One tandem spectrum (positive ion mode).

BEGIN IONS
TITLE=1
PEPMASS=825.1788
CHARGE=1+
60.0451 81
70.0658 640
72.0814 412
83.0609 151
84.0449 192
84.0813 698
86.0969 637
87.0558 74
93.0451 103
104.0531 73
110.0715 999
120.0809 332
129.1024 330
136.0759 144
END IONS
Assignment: Fragments with one fitting formula: 120.0809 C8H10N+, 110.0715 C5H8N3+, 86.0969 C5H12N+, 84.0813 C5H10N+, 84.0449 C4H6NO+, 83.0609 C4H7N2+, 72.0814 C4H10N+, 70.0658 C4H8N+. Observed at 356 s.

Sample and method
Species: Golden Syrian hamster
MS platform: Q Exactive Plus
Preparation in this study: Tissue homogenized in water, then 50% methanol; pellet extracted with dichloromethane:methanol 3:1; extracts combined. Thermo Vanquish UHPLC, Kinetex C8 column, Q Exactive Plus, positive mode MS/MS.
Health: infected with Leishmania donovani
Treatment: no antibiotics
Method: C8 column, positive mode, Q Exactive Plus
Material: spleen
Project: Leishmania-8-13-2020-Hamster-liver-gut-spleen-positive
